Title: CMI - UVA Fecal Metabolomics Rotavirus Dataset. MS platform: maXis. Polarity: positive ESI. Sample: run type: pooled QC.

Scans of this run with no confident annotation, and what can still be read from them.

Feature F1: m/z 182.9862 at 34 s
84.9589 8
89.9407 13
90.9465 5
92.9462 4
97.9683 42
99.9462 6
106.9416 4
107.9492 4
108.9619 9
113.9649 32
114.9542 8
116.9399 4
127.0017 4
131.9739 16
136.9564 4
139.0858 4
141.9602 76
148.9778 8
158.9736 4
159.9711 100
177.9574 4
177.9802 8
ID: Likely inorganic or metal-containing ion.

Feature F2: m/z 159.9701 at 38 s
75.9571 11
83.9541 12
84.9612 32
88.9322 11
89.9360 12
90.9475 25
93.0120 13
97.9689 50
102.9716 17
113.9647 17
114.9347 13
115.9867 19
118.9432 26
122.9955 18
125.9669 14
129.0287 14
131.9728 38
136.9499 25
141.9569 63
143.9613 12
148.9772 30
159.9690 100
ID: Likely inorganic or metal-containing ion.

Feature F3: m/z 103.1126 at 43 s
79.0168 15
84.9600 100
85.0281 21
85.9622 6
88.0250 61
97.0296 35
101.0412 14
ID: Likely formula C6H14O ([M+H]+, ion C6H15O+). Much of the strong signal is not assigned to this ion.

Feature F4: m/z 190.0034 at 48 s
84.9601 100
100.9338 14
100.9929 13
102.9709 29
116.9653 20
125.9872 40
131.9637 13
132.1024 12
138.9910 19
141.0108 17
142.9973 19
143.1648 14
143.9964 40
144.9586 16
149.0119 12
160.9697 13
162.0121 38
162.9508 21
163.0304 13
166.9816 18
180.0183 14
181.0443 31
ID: Likely inorganic or metal-containing ion. A better scan would help confirm this.

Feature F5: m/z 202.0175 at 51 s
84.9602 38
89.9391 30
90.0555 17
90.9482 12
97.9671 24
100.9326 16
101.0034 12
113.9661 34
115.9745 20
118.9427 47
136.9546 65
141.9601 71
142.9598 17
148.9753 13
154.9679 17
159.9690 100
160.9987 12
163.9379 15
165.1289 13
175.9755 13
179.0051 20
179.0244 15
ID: Likely inorganic or metal-containing ion.

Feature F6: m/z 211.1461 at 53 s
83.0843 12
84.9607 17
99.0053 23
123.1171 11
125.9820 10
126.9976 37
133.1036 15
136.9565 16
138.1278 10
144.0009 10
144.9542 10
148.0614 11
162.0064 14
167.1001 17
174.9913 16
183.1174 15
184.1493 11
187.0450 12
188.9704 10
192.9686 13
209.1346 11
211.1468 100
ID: Unknown.

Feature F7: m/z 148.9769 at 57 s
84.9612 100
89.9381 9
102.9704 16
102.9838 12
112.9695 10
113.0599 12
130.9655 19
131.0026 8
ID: Reads as iron adduct ion (FeC2H7NO3+).

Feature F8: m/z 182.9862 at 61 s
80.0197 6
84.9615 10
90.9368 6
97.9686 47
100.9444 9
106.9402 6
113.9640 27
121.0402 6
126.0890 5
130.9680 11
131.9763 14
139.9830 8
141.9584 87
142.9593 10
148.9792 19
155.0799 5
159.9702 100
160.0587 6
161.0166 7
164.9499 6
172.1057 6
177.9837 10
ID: Likely inorganic or metal-containing ion.

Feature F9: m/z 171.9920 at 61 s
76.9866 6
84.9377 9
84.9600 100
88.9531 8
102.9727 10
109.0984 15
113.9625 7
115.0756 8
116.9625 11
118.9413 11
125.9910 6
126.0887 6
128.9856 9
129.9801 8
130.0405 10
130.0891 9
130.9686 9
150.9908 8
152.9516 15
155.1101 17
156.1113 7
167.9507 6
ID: Likely inorganic or metal-containing ion.

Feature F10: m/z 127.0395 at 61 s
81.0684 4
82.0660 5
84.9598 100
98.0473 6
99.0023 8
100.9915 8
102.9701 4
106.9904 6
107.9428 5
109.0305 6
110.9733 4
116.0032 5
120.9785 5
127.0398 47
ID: Best ion formula, uncertain: C6H7O3+. Much of the strong signal is not assigned to this ion.

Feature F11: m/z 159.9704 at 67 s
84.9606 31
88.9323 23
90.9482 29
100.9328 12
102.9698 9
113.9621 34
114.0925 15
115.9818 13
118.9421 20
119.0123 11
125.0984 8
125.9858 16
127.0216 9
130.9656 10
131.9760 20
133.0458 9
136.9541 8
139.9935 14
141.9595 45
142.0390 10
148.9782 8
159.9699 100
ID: Best ion formula, uncertain: C4H2NO4S+.

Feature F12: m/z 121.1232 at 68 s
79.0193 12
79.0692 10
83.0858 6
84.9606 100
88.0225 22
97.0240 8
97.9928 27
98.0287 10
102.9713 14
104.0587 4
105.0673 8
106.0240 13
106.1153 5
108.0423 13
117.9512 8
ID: Ion formula C6H17O2+; adduct and structure open. This ion alone may not settle the call. Much of the strong signal is not assigned to this ion.

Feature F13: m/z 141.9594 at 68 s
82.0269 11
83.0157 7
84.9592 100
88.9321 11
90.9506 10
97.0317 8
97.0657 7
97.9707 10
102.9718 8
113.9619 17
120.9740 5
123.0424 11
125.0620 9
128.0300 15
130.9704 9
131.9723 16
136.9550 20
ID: Likely inorganic or metal-containing ion.

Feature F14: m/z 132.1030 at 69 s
84.9594 6
86.0963 100 C5H12N+ (loss of CH2O2)
87.0991 15
102.9704 4
112.0777 4
113.0577 6
117.0636 4
121.9966 5
132.1052 27
ID: Tentatively Leucine, CC(C)CC(N)C(=O)O or a related isomer (C6H13NO2, [M+H]+). A better scan would help confirm this.
Structure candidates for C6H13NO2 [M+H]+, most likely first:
  Leucine, CC(C)CC(N)C(=O)O, p=0.50
  Isoleucine, CCC(C)C(N)C(=O)O, p=0.05
  other, p=0.45

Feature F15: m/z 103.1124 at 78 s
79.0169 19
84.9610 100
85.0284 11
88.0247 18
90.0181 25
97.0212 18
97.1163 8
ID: Ion formula C6H15O+; adduct and structure open. A better scan would help confirm this. Much of the strong signal is not assigned to this ion.
